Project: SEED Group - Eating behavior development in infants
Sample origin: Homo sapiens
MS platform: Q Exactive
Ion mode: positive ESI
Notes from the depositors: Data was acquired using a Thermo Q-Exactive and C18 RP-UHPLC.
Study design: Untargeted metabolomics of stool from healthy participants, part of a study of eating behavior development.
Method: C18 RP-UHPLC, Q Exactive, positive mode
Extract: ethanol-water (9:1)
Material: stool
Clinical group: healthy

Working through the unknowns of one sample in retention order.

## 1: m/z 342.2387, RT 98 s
1) [342.239 100.0] C17H32N3O4+ (precursor)
2) [337.011 6.5]
3) [319.059 6.9]
4) [319.002 9.7]
5) [297.154 6.3]
6) [283.165 12.7] C14H23N2O4+ (loss of C3H9N)
7) [237.159 7.7] C13H21N2O2+ (loss of C4H11NO2)
8) [229.155 9.8] C11H21N2O3+ (loss of C6H11NO)
9) [204.933 14.1]
10) [142.086 15.6] C7H12NO2+
11) [124.075 7.0] C7H10NO+
12) [103.039 12.9] C4H7O3+
13) [89.060 8.2]
14) [70.065 15.4] C4H8N+
Best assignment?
Best ion formula, uncertain: C17H32N3O4+. This spectrum alone may not be enough to confirm it.

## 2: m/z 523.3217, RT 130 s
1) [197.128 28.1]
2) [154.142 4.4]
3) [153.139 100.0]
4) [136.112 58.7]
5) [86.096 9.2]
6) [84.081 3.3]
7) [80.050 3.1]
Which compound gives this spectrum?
Formula candidates: C24H47N2O10+ (87% of fragment height). Under C24H47N2O10+: fragments: 197.128 C10H17N2O2+, 153.139 C9H17N2+, 136.112 C9H14N+, 86.096 C5H12N+. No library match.

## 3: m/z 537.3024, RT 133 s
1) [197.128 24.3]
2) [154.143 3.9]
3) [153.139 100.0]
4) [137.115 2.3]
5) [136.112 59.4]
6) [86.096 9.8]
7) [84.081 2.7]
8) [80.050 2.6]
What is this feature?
Small ions: 153.139 C9H17N2+, 136.112 C9H14N+, 86.096 C5H12N+. Formula candidates: C25H41N6O7+ (87% of fragment height). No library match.

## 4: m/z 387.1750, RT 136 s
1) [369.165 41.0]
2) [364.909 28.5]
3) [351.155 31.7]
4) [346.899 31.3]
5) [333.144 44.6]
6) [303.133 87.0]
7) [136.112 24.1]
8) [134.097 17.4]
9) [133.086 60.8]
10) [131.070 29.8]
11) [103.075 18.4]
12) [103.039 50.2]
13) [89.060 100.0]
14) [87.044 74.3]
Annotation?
Mass differences fit H2O to 369.165, 2 H2O to 351.155, 3 H2O to 333.144. Formula candidates: C17H27N2O8+ (87% of fragment height). The first would be C17H26N2O8 as [M+H]+. Under C17H27N2O8+: fragments: 369.165 C17H25N2O7+, 351.155 C17H23N2O6+, 333.144 C17H21N2O5+, 303.133 C16H19N2O4+, 136.112 C9H14N+, 134.097 C9H12N+, 131.070 C6H11O3+, 103.075 C5H11O2+, 103.039 C4H7O3+, 89.060 C4H9O2+, 87.044 C4H7O2+. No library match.

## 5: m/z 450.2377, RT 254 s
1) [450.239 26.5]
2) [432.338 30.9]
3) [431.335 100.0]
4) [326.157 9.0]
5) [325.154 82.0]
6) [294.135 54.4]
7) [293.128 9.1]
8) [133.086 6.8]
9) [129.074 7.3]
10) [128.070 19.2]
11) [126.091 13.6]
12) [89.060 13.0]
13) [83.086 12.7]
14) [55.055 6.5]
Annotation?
Small ions: 128.070 C6H10NO2+, 126.091 C7H12NO+, 89.060 C4H9O2+, 83.086 C6H11+, 55.055 C4H7+. Formula: undetermined. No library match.

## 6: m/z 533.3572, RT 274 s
1) [515.348 4.8] C30H47N2O5+ (loss of H2O)
2) [481.246 5.7]
3) [464.240 7.0]
4) [463.326 11.9]
5) [463.233 6.8]
6) [462.321 100.0] C27H44NO5+ (loss of C3H5NO)
7) [445.314 4.6]
8) [444.311 34.7] C27H42NO4+ (loss of C3H7NO2)
9) [133.086 8.8]
10) [128.071 6.2] C6H10NO2+
11) [127.039 4.8] C6H7O3+
12) [95.085 4.5] C7H11+
13) [89.060 18.0]
14) [87.044 5.1] C4H7O2+
What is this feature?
Best ion formula, uncertain: C30H49N2O6+.

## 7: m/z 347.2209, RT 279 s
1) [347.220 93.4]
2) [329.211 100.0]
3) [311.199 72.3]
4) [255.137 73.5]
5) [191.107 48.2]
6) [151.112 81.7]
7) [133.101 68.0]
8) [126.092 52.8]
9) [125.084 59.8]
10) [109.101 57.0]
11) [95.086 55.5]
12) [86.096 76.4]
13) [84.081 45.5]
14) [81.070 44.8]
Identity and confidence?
Mass differences fit H2O to 329.211, 2 H2O to 311.199. Small ions: 151.112 C10H15O+, 126.092 C7H12NO+, 109.101 C8H13+, 95.086 C7H11+, 86.096 C5H12N+, 84.081 C5H10N+, 81.070 C6H9+. Formula: undetermined. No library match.

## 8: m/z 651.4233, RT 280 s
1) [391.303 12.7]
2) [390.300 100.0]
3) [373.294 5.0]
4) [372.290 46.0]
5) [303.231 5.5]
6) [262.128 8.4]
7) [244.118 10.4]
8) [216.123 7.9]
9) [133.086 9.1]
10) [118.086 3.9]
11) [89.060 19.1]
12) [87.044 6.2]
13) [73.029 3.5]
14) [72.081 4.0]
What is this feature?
Small ions: 89.060 C4H9O2+, 87.044 C4H7O2+. Formula: undetermined. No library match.

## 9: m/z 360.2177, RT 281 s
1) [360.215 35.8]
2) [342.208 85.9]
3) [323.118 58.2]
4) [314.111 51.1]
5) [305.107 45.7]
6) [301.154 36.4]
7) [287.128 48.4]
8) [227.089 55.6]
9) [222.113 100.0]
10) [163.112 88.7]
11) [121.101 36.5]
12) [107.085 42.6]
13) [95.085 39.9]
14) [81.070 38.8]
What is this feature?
Mass differences fit H2O to 342.208. Formula candidates: C21H30NO4+ (74% of fragment height). Under C21H30NO4+: fragments: 342.208 C21H28NO3+, 287.128 C17H19O4+, 222.113 C12H16NO3+, 163.112 C11H15O+, 121.101 C9H13+, 107.085 C8H11+, 95.085 C7H11+, 81.070 C6H9+. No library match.

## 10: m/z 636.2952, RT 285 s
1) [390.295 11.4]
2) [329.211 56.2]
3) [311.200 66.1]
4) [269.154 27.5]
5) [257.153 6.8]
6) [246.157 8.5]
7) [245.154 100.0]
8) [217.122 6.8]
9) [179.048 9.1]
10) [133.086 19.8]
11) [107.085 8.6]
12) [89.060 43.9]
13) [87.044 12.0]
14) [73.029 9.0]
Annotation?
Small ions: 107.085 C8H11+, 89.060 C4H9O2+, 87.044 C4H7O2+, 73.029 C3H5O2+. Formula: undetermined. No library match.

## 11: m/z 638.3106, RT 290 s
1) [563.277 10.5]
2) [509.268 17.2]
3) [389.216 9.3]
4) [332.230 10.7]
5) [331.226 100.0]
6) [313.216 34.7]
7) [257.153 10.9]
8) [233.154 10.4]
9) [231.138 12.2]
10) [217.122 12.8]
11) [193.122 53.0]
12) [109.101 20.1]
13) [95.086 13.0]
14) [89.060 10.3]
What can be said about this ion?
Mass differences fit C5H7NO3 to 509.268. Small ions: 109.101 C8H13+, 95.086 C7H11+, 89.060 C4H9O2+. Formula: undetermined. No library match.

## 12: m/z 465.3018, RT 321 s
1) [465.303 78.8] C27H45O4S+ (precursor)
2) [215.180 69.5] C16H23+
3) [203.179 45.9] C15H23+
4) [189.164 52.7] C14H21+
5) [161.132 43.4] C12H17+
6) [149.133 40.0] C11H17+
7) [147.117 60.5] C11H15+
8) [135.117 58.0] C10H15+
9) [133.101 47.5]
10) [121.101 49.1] C9H13+
11) [109.101 74.0] C8H13+
12) [107.085 49.9] C8H11+
13) [95.085 100.0] C7H11+
14) [81.070 78.6] C6H9+
Annotation?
Likely formula C27H48O6S ([M+H-2H2O]+, ion C27H45O4S+). Likely class: Steroids and steroid derivatives.
Candidates, with the chance of each: 0.10 CC(CCCC(C)C1CCC2C3C(O)CC4CC(O)CCC4(C)C3CCC12C)COS(=O)(=O)O as [M+H-2H2O]+ (in silico) | 0.07 CC(C)=CCCC(C)C1CCC2C3CC=C4CC(OS(=O)(=O)O)CCC4(C)C3CCC12C as [M+H]+ | 0.05 CC(C)C(CCC(C)C1CCC2C3C(O)CC4CC(O)CCC4(C)C3CCC12C)OS(=O)(=O)O as [M+H-2H2O]+ | 0.78 something else

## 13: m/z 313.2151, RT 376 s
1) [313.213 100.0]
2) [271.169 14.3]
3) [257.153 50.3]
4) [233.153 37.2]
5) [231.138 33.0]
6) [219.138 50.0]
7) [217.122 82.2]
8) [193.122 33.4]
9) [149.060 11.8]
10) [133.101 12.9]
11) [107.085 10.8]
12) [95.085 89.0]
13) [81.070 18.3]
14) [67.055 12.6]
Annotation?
Mass differences fit C3H6 to 271.169, C4H8 to 257.153. Formula candidates: C21H29O2+ (87% of fragment height). Under C21H29O2+: fragment formulas: 271.169 C18H23O2+, 257.153 C17H21O2+, 233.153 C15H21O2+, 231.138 C15H19O2+, 219.138 C14H19O2+, 217.122 C14H17O2+, 193.122 C12H17O2+, 149.060 C9H9O2+, 107.085 C8H11+, 95.085 C7H11+, 81.070 C6H9+, 67.055 C5H7+. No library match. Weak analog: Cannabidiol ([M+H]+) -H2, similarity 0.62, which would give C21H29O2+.

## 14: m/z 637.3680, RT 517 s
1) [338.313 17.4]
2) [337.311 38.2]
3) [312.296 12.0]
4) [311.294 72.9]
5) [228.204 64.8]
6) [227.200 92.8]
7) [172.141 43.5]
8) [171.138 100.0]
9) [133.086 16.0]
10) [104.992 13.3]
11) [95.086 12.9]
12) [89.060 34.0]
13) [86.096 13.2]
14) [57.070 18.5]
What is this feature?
Small ions: 171.138 C10H19O2+, 95.086 C7H11+, 89.060 C4H9O2+, 86.096 C5H12N+, 57.070 C4H9+. Formula candidates: C33H53N2O10+ (72% of fragment height). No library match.
